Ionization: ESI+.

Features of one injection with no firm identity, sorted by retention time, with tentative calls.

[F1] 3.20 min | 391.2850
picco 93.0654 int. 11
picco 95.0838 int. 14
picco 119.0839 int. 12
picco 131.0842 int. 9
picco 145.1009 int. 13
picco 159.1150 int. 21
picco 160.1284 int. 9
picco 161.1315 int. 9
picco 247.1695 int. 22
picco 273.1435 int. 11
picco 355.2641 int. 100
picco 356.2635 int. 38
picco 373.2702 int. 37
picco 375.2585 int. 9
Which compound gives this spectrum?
Ion C24H39O4+, likely [M+H]+ of C24H38O4; structure open.

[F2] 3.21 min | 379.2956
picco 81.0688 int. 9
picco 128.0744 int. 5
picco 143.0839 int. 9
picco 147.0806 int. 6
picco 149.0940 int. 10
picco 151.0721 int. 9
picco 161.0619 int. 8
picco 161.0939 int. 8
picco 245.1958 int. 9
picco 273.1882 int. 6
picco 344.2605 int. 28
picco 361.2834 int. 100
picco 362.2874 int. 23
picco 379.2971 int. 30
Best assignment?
Tentative composition C22H39N2O3+. This scan alone may not settle the call. Estimated probability 0.72.
Peak formulas, by exact mass: 81.0688 = C6H9+; 147.0806 = C10H11O+; 361.2834 = C22H37N2O2+ loss of H2O; 379.2971 = precursor

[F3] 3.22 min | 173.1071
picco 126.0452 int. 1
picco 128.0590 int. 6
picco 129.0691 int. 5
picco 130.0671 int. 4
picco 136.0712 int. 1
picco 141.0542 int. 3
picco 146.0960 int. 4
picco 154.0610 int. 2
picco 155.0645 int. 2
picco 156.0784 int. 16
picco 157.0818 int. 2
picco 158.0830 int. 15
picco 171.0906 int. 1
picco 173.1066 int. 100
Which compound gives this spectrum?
The ion is C11H13N2+.

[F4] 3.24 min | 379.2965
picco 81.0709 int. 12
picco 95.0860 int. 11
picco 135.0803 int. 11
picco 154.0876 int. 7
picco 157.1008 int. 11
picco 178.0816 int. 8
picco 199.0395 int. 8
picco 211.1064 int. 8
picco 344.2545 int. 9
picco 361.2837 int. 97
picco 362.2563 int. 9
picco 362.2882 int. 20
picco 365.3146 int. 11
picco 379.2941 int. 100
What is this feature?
Tentative composition C22H39N2O3+. This scan alone may not settle the call. Estimated probability 0.72.
Peak formulas, by exact mass: 95.0860 = C7H11+; 135.0803 = C9H11O+; 157.1008 = C12H13+; 211.1064 = C10H15N2O3+; 361.2837 = C22H37N2O2+ loss of H2O; 379.2941 = precursor

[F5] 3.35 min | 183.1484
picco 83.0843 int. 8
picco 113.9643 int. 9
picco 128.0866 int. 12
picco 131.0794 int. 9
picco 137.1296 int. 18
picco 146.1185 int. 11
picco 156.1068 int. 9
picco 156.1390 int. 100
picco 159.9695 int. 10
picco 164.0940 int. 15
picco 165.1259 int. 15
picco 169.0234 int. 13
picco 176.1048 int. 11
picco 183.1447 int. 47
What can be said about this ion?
Tentative composition C10H19N2O+. This spectrum alone may not be enough to confirm it.

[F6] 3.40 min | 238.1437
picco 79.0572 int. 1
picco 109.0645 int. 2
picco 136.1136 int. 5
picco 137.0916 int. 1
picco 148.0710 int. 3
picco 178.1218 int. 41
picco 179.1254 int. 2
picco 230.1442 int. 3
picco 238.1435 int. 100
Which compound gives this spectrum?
Ion C13H20NO3+, likely [M+H]+ of C13H19NO3; structure open. This scan alone may not settle the call. Estimated probability 0.83.
Peak formulas, by exact mass: 109.0645 = C7H9O+; 178.1218 = C11H16NO+ loss of C2H4O2; 238.1435 = precursor

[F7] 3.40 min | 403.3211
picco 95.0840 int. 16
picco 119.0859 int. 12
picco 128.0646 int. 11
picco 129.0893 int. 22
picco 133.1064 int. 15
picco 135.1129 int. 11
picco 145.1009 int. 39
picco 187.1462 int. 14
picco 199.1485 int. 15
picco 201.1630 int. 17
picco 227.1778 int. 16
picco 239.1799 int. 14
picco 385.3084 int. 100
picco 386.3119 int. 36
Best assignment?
The ion is C26H43O3+.

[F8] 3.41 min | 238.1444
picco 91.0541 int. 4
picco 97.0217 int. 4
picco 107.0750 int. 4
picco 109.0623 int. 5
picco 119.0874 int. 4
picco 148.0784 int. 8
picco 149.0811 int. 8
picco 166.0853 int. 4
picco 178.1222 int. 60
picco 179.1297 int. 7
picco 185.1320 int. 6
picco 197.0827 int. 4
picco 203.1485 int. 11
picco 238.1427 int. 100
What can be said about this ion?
Ion C13H20NO3+, likely [M+H]+ of C13H19NO3; structure open. This scan alone may not settle the call. Estimated probability 0.83.
Peak formulas, by exact mass: 91.0541 = C7H7+; 166.0853 = C9H12NO2+ loss of C4H8O; 178.1222 = C11H16NO+ loss of C2H4O2; 179.1297 = C11H17NO+•; 238.1427 = precursor
